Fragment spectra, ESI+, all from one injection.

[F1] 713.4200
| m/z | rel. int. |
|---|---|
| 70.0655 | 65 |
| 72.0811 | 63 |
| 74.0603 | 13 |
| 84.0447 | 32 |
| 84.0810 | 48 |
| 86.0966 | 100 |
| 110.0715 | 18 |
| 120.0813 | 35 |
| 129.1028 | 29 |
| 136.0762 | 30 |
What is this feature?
Small ions: 136.0762 C8H10NO+, 120.0813 C8H10N+, 110.0715 C5H8N3+, 86.0966 C5H12N+, 84.0810 C5H10N+, 84.0447 C4H6NO+, 74.0603 C3H8NO+, 72.0811 C4H10N+, 70.0655 C4H8N+. No confident formula. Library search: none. Elutes at 5.1 min.

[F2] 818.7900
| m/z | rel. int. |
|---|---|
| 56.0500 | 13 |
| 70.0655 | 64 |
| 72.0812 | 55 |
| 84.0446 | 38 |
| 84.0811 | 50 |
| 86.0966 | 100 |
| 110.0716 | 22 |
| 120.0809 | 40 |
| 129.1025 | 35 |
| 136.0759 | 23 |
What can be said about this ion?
Small ions: 136.0759 C8H10NO+, 120.0809 C8H10N+, 110.0716 C5H8N3+, 86.0966 C5H12N+, 84.0811 C5H10N+, 84.0446 C4H6NO+, 72.0812 C4H10N+, 70.0655 C4H8N+, 56.0500 C3H6N+. No confident formula. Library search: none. Elutes at 5.3 min.

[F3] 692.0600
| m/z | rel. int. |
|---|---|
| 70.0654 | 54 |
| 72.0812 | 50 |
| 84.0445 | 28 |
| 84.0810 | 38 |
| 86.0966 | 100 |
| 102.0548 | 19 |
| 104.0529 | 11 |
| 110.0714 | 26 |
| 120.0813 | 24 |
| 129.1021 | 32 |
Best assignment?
Small ions: 120.0813 C8H10N+, 110.0714 C5H8N3+, 102.0548 C4H8NO2+, 86.0966 C5H12N+, 84.0810 C5H10N+, 84.0445 C4H6NO+, 72.0812 C4H10N+, 70.0654 C4H8N+. No confident formula. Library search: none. Elutes at 5.3 min.

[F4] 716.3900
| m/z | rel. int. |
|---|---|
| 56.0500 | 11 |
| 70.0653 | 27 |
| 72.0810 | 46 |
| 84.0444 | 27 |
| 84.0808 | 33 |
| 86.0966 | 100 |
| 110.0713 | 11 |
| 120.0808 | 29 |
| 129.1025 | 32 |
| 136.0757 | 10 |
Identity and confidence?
Small ions: 136.0757 C8H10NO+, 120.0808 C8H10N+, 110.0713 C5H8N3+, 86.0966 C5H12N+, 84.0808 C5H10N+, 84.0444 C4H6NO+, 72.0810 C4H10N+, 70.0653 C4H8N+, 56.0500 C3H6N+. Candidate ion formulas, none certain: C41H54N3O8+, score 0.09. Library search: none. Elutes at 5.3 min.

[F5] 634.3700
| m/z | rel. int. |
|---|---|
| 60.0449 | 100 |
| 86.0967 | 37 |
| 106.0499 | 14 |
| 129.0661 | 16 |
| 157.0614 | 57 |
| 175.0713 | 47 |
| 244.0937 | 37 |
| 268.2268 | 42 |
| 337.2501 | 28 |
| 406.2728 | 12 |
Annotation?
Small ions: 157.0614 C6H9N2O3+, 129.0661 C5H9N2O2+, 106.0499 C3H8NO3+, 86.0967 C5H12N+, 60.0449 C2H6NO+. Candidate ion formulas, none certain: C33H52N3O9+, score 0.22. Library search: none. Elutes at 5.4 min.

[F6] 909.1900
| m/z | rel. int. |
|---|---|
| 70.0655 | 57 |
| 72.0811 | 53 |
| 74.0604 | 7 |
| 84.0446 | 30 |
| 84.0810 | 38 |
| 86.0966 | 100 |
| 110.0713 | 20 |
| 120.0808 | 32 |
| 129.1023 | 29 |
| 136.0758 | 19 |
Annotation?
Small ions: 136.0758 C8H10NO+, 120.0808 C8H10N+, 110.0713 C5H8N3+, 86.0966 C5H12N+, 84.0810 C5H10N+, 84.0446 C4H6NO+, 74.0604 C3H8NO+, 72.0811 C4H10N+, 70.0655 C4H8N+. No confident formula. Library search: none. Elutes at 5.5 min.

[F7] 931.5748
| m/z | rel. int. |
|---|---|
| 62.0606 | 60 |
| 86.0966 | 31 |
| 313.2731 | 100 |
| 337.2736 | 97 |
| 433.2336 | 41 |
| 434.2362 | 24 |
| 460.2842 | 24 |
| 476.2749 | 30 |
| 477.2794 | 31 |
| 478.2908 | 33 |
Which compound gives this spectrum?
Best ion formula, uncertain: C44H89N2O14P2+. This ion alone may not settle the call. Confidence 0.52. Elutes at 6.2 min.
Peak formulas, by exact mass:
- 62.0606 = C2H8NO+
- 86.0966 = C5H12N+
- 313.2731 = C19H37O3+
- 337.2736 = C21H37O3+
- 433.2336 = C23H33N2O6+

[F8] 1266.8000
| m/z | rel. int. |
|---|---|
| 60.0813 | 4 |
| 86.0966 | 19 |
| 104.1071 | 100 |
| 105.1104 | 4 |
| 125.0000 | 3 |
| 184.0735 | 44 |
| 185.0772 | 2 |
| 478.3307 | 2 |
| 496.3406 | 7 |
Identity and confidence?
Small ions: 104.1071 C5H14NO+, 86.0966 C5H12N+. No confident formula. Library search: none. Elutes at 6.2 min.

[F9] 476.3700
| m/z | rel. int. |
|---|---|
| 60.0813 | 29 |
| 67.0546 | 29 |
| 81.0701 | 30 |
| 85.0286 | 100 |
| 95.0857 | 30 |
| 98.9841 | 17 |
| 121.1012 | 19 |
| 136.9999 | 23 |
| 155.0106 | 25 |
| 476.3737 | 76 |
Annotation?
Small ions: 121.1012 C9H13+, 95.0857 C7H11+, 85.0286 C4H5O2+, 81.0701 C6H9+, 67.0546 C5H7+, 60.0813 C3H10N+. Candidate ion formulas, none certain: C24H50N3O6+, score 0.09. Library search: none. Elutes at 6.7 min.

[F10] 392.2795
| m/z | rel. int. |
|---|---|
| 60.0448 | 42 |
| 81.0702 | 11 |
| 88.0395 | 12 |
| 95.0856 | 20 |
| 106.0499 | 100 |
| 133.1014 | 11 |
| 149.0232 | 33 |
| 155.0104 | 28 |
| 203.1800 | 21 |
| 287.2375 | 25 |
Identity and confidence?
A weak lead: FA 20:4 amide of serine, C23H37NO4, [M+H]+. Confidence 0.52. Elutes at 6.7 min.
Peak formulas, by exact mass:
- 60.0448 = C2H6NO+
- 81.0702 = C6H9+
- 88.0395 = C3H6NO2+
- 95.0856 = C7H11+
- 106.0499 = C3H8NO3+
- 133.1014 = C10H13+
- 149.0232 = C8H5O3+
- 203.1800 = C15H23+
- 287.2375 = C20H31O+

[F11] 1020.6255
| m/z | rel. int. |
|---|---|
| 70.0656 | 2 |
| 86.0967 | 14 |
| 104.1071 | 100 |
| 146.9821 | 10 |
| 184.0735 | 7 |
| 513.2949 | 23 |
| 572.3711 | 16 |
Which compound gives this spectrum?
Small ions: 104.1071 C5H14NO+, 86.0967 C5H12N+. No confident formula. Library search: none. Elutes at 7.0 min.

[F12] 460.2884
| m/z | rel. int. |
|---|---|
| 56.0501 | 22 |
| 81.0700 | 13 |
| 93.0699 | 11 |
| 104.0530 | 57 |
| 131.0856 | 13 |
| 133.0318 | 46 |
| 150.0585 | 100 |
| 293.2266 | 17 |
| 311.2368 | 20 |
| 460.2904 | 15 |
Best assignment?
A weak lead: FA 22:6 amide of methionine, C27H41NO3S, [M+H]+. Confidence 0.68. Elutes at 7.5 min.
Peak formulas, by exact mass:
- 56.0501 = C3H6N+
- 81.0700 = C6H9+
- 93.0699 = C7H9+
- 104.0530 = C4H10NS+
- 131.0856 = C10H11+
- 133.0318 = C5H9O2S+
- 150.0585 = C5H12NO2S+
- 293.2266 = C22H29+
- 311.2368 = C22H31O+
- 460.2904 = precursor

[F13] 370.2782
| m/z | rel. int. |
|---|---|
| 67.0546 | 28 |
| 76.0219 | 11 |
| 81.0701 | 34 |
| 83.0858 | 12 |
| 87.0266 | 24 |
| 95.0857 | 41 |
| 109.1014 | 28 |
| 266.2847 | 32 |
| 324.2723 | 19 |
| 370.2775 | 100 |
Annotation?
Best ion formula, uncertain: C21H40NO2S+. Confidence 0.66. Elutes at 8.5 min.
Ranked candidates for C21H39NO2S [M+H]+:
- CCCCCCCCC=CCCCCCCCC1NC(C(=O)O)CS1 (in silico): 16%
- other: 84%
Peak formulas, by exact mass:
- 67.0546 = C5H7+
- 76.0219 = C2H6NS+
- 81.0701 = C6H9+
- 83.0858 = C6H11+
- 87.0266 = C4H7S+
- 95.0857 = C7H11+
- 109.1014 = C8H13+
- 266.2847 = C18H36N+
- 324.2723 = C20H38NS+ loss of CH2O2
- 370.2775 = precursor

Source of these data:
Organism or sample type: Mus musculus
Acquired on: Q Exactive
Study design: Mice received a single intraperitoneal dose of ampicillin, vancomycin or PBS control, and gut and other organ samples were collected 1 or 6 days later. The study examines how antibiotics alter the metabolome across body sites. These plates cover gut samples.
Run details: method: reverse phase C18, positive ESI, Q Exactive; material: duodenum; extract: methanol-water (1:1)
Data set: ABX 3D Mouse Plates 1-16
MassIVE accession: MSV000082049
